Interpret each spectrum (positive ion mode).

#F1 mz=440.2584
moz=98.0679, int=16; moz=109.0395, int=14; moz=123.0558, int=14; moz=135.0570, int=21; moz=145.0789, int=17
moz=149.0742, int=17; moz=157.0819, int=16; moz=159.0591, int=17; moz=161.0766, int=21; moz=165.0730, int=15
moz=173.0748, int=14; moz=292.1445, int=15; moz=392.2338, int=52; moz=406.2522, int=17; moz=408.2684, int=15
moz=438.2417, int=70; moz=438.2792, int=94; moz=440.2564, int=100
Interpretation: Fragments with one fitting formula: 109.0395 C5H5N2O+. tR 19 s.

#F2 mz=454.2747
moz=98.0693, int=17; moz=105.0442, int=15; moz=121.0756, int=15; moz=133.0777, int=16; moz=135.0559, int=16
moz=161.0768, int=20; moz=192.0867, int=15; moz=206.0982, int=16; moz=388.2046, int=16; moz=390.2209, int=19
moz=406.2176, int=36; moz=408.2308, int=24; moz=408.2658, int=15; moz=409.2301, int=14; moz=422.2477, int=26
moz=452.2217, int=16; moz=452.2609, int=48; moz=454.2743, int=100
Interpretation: Mass differences fit CH4O to 422.2477. tR 21 s.

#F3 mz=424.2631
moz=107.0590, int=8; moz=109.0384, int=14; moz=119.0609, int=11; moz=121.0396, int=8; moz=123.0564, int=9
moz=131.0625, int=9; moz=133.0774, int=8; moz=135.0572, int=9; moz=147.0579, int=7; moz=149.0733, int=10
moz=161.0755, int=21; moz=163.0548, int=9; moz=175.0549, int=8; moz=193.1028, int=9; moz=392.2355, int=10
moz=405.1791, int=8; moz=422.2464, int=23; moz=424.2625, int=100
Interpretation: Mass differences fit CH4O to 392.2355. tR 22 s.

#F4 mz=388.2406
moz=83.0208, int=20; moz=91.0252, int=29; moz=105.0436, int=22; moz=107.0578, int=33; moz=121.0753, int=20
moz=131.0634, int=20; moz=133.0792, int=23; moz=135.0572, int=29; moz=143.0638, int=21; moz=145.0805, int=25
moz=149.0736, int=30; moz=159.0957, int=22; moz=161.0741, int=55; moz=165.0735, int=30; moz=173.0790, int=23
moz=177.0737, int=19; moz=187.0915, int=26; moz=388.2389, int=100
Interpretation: Not annotated. tR 24 s.

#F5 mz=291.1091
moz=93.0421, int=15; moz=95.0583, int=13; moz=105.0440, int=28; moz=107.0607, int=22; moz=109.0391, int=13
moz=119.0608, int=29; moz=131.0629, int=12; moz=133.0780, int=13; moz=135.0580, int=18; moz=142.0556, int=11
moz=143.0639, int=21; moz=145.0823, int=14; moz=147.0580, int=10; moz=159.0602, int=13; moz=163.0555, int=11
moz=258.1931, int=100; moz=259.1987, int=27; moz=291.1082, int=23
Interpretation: Fragments with one fitting formula: 119.0608 C7H7N2+, 107.0607 C6H7N2+. tR 31 s.

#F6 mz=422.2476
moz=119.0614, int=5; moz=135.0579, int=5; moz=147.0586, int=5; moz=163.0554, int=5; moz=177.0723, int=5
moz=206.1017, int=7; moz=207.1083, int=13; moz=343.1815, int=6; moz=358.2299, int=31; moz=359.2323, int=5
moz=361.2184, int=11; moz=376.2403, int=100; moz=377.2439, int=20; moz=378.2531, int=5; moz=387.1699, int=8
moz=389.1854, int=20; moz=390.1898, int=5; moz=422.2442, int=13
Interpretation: Mass differences fit CH2O2 to 376.2403, CH2O2 + H2O to 358.2299. tR 37 s.

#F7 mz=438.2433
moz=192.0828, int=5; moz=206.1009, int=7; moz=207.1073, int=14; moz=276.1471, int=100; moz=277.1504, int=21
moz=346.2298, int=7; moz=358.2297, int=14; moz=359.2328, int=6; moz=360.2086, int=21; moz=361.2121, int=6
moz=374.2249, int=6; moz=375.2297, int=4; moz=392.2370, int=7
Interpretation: Formula candidates: C22H36N3O4S+, score 0.21. tR 50 s.

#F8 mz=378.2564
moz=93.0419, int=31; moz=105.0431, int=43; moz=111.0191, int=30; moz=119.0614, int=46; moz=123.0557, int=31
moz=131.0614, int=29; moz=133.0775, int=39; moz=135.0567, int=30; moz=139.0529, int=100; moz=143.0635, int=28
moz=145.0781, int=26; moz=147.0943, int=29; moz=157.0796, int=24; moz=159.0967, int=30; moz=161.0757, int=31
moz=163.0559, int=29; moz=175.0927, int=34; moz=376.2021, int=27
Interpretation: Fragments with one fitting formula: 123.0557 C6H7N2O+, 111.0191 C4H3N2O2+. tR 53 s.

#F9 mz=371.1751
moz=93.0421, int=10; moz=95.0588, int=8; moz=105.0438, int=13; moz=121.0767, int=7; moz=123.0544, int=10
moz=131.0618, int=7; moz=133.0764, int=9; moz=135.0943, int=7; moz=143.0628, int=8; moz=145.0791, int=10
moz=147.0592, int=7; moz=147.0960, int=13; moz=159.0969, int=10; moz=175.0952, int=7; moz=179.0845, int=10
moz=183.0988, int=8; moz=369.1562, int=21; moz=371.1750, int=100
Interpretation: No confident match or formula. tR 68 s.

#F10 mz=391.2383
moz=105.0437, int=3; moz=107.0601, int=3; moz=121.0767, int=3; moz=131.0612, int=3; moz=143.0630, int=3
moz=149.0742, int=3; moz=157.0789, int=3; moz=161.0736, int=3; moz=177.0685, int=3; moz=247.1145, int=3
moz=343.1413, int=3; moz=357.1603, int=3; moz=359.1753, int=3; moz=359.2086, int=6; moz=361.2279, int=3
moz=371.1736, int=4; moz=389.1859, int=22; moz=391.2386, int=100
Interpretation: Mass differences fit CH2O to 361.2279. Fragments with one fitting formula: 107.0601 C6H7N2+. tR 72 s.

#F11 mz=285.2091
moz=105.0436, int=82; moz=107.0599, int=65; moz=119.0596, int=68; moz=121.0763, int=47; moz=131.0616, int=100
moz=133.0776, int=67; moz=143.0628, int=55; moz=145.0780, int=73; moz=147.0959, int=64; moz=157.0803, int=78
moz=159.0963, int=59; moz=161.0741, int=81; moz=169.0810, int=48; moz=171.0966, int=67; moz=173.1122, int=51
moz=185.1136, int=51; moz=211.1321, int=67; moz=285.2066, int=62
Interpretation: Unassigned. tR 85 s.

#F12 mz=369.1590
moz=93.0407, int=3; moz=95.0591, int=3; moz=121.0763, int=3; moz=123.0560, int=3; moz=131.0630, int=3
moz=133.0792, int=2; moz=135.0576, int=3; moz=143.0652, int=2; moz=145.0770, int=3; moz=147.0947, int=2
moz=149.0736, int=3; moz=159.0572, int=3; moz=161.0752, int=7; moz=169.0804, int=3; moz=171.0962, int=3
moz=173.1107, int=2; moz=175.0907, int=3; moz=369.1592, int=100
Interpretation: Not annotated. tR 98 s.

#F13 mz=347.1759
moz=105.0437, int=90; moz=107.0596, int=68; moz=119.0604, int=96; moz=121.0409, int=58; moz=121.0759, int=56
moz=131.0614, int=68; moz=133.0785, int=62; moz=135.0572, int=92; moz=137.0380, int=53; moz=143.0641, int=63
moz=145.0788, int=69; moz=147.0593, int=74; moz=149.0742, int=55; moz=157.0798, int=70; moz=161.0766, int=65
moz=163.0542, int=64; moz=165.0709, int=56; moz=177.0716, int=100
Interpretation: Fragments with one fitting formula: 119.0604 C7H7N2+. tR 99 s.

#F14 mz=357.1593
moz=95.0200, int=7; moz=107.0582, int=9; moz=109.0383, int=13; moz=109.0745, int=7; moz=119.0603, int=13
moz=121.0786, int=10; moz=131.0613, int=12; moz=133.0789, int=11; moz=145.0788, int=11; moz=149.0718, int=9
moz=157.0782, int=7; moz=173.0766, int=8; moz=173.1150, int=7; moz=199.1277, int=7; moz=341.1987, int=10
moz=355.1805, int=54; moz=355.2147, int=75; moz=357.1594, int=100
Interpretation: Fragments with one fitting formula: 119.0603 C7H7N2+. tR 118 s.

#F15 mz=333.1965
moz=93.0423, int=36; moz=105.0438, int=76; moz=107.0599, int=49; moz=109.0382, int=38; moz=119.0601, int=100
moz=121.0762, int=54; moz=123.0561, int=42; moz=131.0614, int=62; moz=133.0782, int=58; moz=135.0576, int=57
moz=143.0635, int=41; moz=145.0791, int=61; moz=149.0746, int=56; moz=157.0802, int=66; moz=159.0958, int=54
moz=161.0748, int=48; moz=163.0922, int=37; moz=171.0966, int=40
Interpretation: Fragments with one fitting formula: 119.0601 C7H7N2+, 107.0599 C6H7N2+. tR 129 s.

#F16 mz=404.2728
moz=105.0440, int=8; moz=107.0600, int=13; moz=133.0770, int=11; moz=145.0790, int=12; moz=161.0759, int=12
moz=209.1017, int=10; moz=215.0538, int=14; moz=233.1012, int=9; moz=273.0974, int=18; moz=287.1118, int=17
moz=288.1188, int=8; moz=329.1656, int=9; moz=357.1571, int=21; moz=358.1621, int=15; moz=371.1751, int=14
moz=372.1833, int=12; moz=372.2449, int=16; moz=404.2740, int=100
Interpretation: Mass differences fit CH4O to 372.2449. Fragments with one fitting formula: 107.0600 C6H7N2+. tR 138 s.

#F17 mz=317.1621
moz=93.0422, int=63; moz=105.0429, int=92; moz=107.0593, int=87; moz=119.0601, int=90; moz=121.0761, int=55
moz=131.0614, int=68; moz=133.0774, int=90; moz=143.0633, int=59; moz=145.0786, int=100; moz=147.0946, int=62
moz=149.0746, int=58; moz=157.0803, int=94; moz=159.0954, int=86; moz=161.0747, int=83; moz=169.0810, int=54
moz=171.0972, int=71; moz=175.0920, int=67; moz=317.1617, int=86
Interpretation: Fragments with one fitting formula: 119.0601 C7H7N2+. tR 157 s.

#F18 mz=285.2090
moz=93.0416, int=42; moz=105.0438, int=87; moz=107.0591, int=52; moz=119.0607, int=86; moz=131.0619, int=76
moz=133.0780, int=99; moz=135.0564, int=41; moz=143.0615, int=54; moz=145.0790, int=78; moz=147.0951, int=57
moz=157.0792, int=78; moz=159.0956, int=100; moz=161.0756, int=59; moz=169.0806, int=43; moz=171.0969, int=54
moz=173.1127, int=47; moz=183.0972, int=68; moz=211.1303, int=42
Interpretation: Fragments with one fitting formula: 119.0607 C7H7N2+. tR 161 s.

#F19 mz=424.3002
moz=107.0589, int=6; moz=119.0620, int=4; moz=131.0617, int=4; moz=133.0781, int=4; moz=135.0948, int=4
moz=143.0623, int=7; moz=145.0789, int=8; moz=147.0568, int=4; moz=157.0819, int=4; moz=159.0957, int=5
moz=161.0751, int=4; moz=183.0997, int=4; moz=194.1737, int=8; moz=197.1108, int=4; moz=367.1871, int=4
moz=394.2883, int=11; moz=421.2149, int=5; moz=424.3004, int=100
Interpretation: Mass differences fit CH2O to 394.2883. tR 166 s.

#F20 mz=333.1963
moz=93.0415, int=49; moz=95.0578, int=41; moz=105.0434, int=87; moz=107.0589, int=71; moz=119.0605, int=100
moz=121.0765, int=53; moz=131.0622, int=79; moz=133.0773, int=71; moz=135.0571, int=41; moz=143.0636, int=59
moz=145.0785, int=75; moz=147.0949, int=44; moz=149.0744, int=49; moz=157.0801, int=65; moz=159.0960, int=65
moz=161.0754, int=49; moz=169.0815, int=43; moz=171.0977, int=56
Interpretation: Fragments with one fitting formula: 119.0605 C7H7N2+. tR 218 s.

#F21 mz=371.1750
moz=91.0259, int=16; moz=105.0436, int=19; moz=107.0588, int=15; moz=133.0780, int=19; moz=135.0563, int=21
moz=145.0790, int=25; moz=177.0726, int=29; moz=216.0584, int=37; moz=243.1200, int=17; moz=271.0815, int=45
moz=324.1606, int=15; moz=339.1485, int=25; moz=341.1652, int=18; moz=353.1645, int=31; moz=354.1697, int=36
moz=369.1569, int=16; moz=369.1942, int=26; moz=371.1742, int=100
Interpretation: Mass differences fit H2O to 353.1645, CH4O to 339.1485. tR 228 s.

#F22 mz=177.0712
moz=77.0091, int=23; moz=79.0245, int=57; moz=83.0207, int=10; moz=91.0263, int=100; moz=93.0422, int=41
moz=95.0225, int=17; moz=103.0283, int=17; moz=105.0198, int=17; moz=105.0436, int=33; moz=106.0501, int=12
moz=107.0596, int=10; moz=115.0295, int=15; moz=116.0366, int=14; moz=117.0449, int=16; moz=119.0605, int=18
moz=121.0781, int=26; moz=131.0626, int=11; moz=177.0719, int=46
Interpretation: No annotation. tR 231 s.

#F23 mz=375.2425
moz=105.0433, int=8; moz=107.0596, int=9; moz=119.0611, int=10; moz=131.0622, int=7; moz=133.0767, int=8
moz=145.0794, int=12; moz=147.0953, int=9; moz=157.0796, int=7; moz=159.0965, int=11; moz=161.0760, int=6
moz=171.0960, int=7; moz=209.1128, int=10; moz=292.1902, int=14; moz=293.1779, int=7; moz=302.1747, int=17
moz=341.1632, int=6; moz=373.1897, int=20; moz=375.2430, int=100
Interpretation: No annotation. tR 243 s.

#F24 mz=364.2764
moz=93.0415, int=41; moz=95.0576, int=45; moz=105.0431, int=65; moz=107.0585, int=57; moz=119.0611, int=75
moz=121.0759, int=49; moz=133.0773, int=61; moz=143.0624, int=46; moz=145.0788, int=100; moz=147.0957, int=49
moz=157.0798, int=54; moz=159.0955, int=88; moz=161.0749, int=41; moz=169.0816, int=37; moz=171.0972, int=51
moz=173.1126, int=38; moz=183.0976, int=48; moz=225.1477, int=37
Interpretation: Unassigned. tR 263 s.

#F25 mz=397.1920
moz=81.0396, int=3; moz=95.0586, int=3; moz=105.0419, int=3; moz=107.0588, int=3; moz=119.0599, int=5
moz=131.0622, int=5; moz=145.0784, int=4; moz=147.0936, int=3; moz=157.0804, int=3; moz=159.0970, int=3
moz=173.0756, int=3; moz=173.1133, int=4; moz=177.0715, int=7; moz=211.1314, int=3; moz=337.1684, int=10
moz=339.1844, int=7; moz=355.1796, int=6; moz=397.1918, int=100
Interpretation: Mass differences fit C2H2O to 355.1796. Fragments with one fitting formula: 119.0599 C7H7N2+. tR 282 s.

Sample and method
Organism or sample type: Lobophytum sp.
Acquired on: maXis
Sample: material: soft coral extract
Study: Soft Coral Lobophytum in Sabang Island 2020
MassIVE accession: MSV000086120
